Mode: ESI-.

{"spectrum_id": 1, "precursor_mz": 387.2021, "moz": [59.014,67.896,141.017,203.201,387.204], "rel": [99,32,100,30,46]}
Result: Best ion formula, uncertain: C19H31O8-. A better scan would help confirm this. The spectrum may be mixed. Retention time: 7.9 min. CE 30.

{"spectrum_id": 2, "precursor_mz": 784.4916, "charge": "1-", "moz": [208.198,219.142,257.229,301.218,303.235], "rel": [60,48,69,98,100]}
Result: The ion is C45H71NO8P-. Retention time: 7.9 min. CE 30.

{"spectrum_id": 3, "precursor_mz": 313.1292, "moz": [59.014,261.808,288.251], "rel": [100,29,29], "label": ["C2H3O2-","",""]}
Result: Best ion formula, uncertain: C15H21O7-. A better scan would help confirm this. (p = 0.84) The spectrum may be mixed. Retention time: 7.9 min. CE 30.

{"spectrum_id": 4, "precursor_mz": 477.2338, "charge": "1-", "moz": [57.035,59.014,61.989,83.981,97.066,99.045,105.965,111.118,139.144,390.722], "rel": [30,100,34,31,37,37,31,33,34,32], "label": ["C3H5O-","C2H3O2-","","","C6H9O-","C5H7O2-","","C8H15-","",""]}
Result: The ion is C22H37O11-. A better scan would help confirm this. (p = 0.94). Retention time: 7.9 min. CE 30.

{"spectrum_id": 5, "precursor_mz": 253.1443, "moz": [133.968,209.156,210.159], "rel": [21,100,23], "label": ["","C13H21O2- (CO2 lost)",""]}
Result: C14H21O4-; most likely C14H22O4 as [M-H]-. No structure assigned. (p = 0.77) The spectrum may be mixed. Retention time: 7.9 min. CE 30.
Candidates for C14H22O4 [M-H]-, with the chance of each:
  C=C1C(=O)OC(CCCCCCCC)C1C(=O)O 0.26
  4-methyl-2-octyl-5-oxo-2H-furan-3-carboxylic acid, CCCCCCCCC1OC(=O)C(C)=C1C(=O)O 0.05
  none of these 0.69

{"spectrum_id": 6, "precursor_mz": 403.2334, "moz": [59.014,89.897,97.067,99.046,201.089,347.358,368.778], "rel": [100,23,29,30,25,24,27], "label": ["C2H3O2-","","C6H9O-","C5H7O2-","","",""]}
Result: Best ion formula, uncertain: C20H35O8-. (p = 0.65) The spectrum may be mixed. Retention time: 7.9 min. CE 30.

{"spectrum_id": 7, "precursor_mz": 415.1968, "moz": [59.014,87.009,109.008,143.071,398.061], "rel": [100,26,16,21,17], "label": ["C2H3O2-","C3H3O3-","","C7H11O3-",""]}
Result: Best ion formula, uncertain: C20H31O9-. (p = 0.71) The spectrum may be mixed. Retention time: 7.9 min. CE 30.

{"spectrum_id": 8, "precursor_mz": 445.2076, "moz": [59.014,135.039,220.044,220.825,248.079], "rel": [100,21,21,21,24], "label": ["C2H3O2-","","","",""]}
Result: Best ion formula, uncertain: C21H33O10-. A better scan would help confirm this. (p = 0.88) The spectrum may be mixed. Retention time: 7.9 min. CE 30.

{"spectrum_id": 9, "precursor_mz": 271.1913, "moz": [87.009,141.931,271.192], "rel": [100,42,80], "label": ["C3H3O3- (C12H24O lost)","","C15H27O4- (precursor)"]}
Result: The ion is C15H27O4-. A better scan would help confirm this. (p = 0.96) The spectrum may be mixed. Retention time: 7.9 min. CE 30.

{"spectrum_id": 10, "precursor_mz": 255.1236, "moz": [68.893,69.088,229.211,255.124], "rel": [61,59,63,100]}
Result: Best ion formula, uncertain: C13H19O5-. A better scan would help confirm this. The spectrum may be mixed. Retention time: 7.9 min. CE 30.

{"spectrum_id": 11, "precursor_mz": 343.1394, "moz": [59.014,85.030,87.009,149.153,158.029,168.183], "rel": [100,37,32,33,30,29], "label": ["C2H3O2-","C4H5O2-","C3H3O3-","","",""]}
Result: Best ion formula, uncertain: C16H23O8-. (p = 0.67) The spectrum may be mixed. Retention time: 7.9 min. CE 30.

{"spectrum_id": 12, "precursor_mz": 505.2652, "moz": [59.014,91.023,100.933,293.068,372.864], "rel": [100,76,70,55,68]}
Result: Best ion formula, uncertain: C24H41O11-. Another ion of the same compound would help confirm this. Some main peaks are unassigned, so the spectrum may be mixed. The spectrum may be mixed. Retention time: 7.9 min. CE 30.

{"spectrum_id": 13, "precursor_mz": 433.2440, "moz": [56.938,59.014,87.008,90.970,97.939,143.071,167.027,306.684], "rel": [22,100,33,24,26,36,23,24], "label": ["","C2H3O2-","C3H3O3-","","","C7H11O3-","",""]}
Result: Best ion formula, uncertain: C21H37O9-. A better scan would help confirm this. (p = 0.82) The spectrum may be mixed. Retention time: 7.9 min. CE 30.

{"spectrum_id": 14, "precursor_mz": 315.1447, "moz": [57.034,59.014,87.009,271.260,290.983], "rel": [18,100,45,18,19], "label": ["C3H5O-","C2H3O2-","C3H3O3-","",""]}
Result: Best ion formula, uncertain: C15H23O7-. (p = 0.57). Retention time: 7.9 min. CE 30.

{"spectrum_id": 15, "precursor_mz": 301.1291, "charge": "1-", "moz": [59.014,59.017,281.756,301.129], "rel": [100,17,18,22], "label": ["C2H3O2-","","","C14H21O7- (precursor)"]}
Result: The ion is C14H21O7-. A better scan would help confirm this. (p = 0.96) The spectrum may be mixed. Retention time: 7.9 min. CE 30.

{"spectrum_id": 16, "precursor_mz": 886.5592, "charge": "1-", "moz": [175.066,221.936,301.217,303.234,423.702,548.720], "rel": [23,20,100,94,26,25], "label": ["","","C20H29O2-","C20H31O2-","",""]}
Result: Tentatively the lipid PE 44:9 (C49H80NO8P, [M+HCOO]-). (p = 0.57). Retention time: 7.9 min. CE 30.

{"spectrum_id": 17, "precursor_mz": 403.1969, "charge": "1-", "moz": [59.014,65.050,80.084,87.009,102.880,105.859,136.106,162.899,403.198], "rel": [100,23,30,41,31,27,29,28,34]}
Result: The ion is C19H31O9-. A better scan would help confirm this. The spectrum may be mixed. Retention time: 7.9 min. CE 30.

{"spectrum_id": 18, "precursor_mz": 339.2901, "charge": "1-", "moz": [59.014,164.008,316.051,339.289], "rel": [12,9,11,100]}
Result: Best ion formula, uncertain: C21H39O3-. The spectrum may be mixed. Retention time: 7.9 min. CE 30.

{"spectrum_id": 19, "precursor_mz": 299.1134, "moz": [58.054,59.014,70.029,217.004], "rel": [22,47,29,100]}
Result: The ion is C14H19O7-. A better scan would help confirm this. The spectrum may be mixed. Retention time: 7.9 min. CE 30.

{"spectrum_id": 20, "precursor_mz": 285.1342, "moz": [59.014,82.021,87.009,121.030,202.988,268.790,269.191,285.136], "rel": [87,42,57,100,36,34,46,43], "label": ["C2H3O2-","","C3H3O3- (C11H18O3 lost)","C7H5O2- (C7H16O4 lost)","","","","C14H21O6- (precursor)"]}
Result: The ion is C14H21O6-. A better scan would help confirm this. (p = 0.97) The spectrum may be mixed. Retention time: 7.9 min. CE 30.

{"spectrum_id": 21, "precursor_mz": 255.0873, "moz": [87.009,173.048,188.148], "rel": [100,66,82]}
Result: Best ion formula, uncertain: C12H15O6-. A better scan would help confirm this. The spectrum may be mixed. Retention time: 7.9 min. CE 30.

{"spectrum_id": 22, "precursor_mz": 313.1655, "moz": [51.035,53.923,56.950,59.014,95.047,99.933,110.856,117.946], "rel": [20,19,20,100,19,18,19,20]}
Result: The ion is C16H25O6-. A better scan would help confirm this. The spectrum may be mixed. Retention time: 7.9 min. CE 30.

{"spectrum_id": 23, "precursor_mz": 489.2340, "charge": "1-", "moz": [59.014,87.008,140.030,143.071], "rel": [100,46,43,42], "label": ["C2H3O2-","C3H3O3-","","C7H11O3-"]}
Result: The ion is C23H37O11-. A better scan would help confirm this. (p = 0.95) The spectrum may be mixed. Retention time: 7.9 min. CE 30.

{"spectrum_id": 24, "precursor_mz": 431.1917, "moz": [52.936,59.014,87.009,333.703], "rel": [21,100,32,31], "label": ["","C2H3O2-","C3H3O3-",""]}
Result: Best ion formula, uncertain: C20H31O10-. (p = 0.85) The spectrum may be mixed. Retention time: 7.9 min. CE 30.

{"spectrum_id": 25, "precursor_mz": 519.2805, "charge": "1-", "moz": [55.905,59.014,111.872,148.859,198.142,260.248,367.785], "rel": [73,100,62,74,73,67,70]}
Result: Best ion formula, uncertain: C25H43O11-. Another ion of the same compound would help confirm this. Some main peaks are unassigned, so the spectrum may be mixed. The spectrum may be mixed. Retention time: 7.9 min. CE 30.

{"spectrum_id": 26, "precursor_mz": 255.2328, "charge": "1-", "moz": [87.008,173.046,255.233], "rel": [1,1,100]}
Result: Best ion formula, uncertain: C16H31O2-. A better scan would help confirm this. Retention time: 7.9 min. CE 30.

{"spectrum_id": 27, "precursor_mz": 271.1185, "moz": [59.014,87.009,146.879,183.103,258.872,271.120], "rel": [43,32,33,40,36,100], "label": ["C2H3O2-","C3H3O3- (C10H16O3 lost)","","C10H15O3- (C3H4O3 lost)","","C13H19O6- (precursor)"]}
Result: The ion is C13H19O6-. A better scan would help confirm this. (p = 0.97) The spectrum may be mixed. Retention time: 7.9 min. CE 30.

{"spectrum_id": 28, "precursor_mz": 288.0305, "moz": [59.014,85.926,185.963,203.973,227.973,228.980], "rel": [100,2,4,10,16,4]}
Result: Candidate ion formulas, none certain: C11H12Cl2N3O2- (67% of fragment height). The spectrum may be mixed. Retention time: 7.9 min. CE 30.

{"spectrum_id": 29, "precursor_mz": 401.1814, "moz": [57.986,59.014,62.910,88.007,130.969,288.890], "rel": [17,100,17,18,17,17], "label": ["","C2H3O2-","","","",""]}
Result: The ion is C19H29O9-. A better scan would help confirm this. (p = 0.96) The spectrum may be mixed. Retention time: 7.9 min. CE 30.

{"spectrum_id": 30, "precursor_mz": 305.1604, "charge": "1-", "moz": [59.014,113.061,141.017], "rel": [100,21,69], "label": ["C2H3O2-","C6H9O2- (C8H16O5 lost)",""]}
Result: Best ion formula, uncertain: C14H25O7-. A better scan would help confirm this. (p = 0.82) The spectrum may be mixed. Retention time: 7.9 min. CE 30.

{"spectrum_id": 31, "precursor_mz": 317.1240, "moz": [57.035,59.014,76.916,87.009,99.045,113.061,143.071,171.149], "rel": [18,100,15,31,68,27,21,18], "label": ["C3H5O-","C2H3O2-","","C3H3O3-","C5H7O2-","C6H9O2-","C7H11O3- (C7H10O5 lost)",""]}
Result: Best ion formula, uncertain: C14H21O8-. (p = 0.57) The spectrum may be mixed. Retention time: 7.9 min. CE 30.

{"spectrum_id": 32, "precursor_mz": 321.1552, "charge": "1-", "moz": [59.014,73.029,97.066,113.061], "rel": [100,48,51,58], "label": ["C2H3O2-","C3H5O2-","C6H9O-","C6H9O2-"]}
Result: Best ion formula, uncertain: C14H25O8-. A better scan would help confirm this. (p = 0.90). Retention time: 7.9 min. CE 30.

{"spectrum_id": 33, "precursor_mz": 287.1499, "moz": [57.034,59.014,87.009,99.112,203.973,227.974,287.149], "rel": [4,100,9,4,8,17,6], "label": ["C3H5O-","C2H3O2-","C3H3O3-","","","","C14H23O6- (precursor)"]}
Result: Best ion formula, uncertain: C14H23O6-. (p = 0.57) The spectrum may be mixed. Retention time: 7.9 min. CE 30.

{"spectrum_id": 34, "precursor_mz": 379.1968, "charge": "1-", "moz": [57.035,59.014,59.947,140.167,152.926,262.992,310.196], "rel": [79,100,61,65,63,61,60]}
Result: Best ion formula, uncertain: C17H31O9-. A better scan would help confirm this. Some main peaks are unassigned, so the spectrum may be mixed. Retention time: 7.9 min. CE 30.

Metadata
Organism or sample type: Caenorhabditis elegans
Acquired on: Thermo Orbitrap ID-X Tribrid
Study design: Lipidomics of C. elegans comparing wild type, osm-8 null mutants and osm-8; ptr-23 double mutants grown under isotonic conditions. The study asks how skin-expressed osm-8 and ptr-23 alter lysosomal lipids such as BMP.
Run details: material: whole worms (day 1 adults); method: negative mode lipidomics, C18; genotype: osm-8(dr170) mutant; time: day 1 adult; medium: NGM plates with OP50, 51 mM NaCl
Dataset: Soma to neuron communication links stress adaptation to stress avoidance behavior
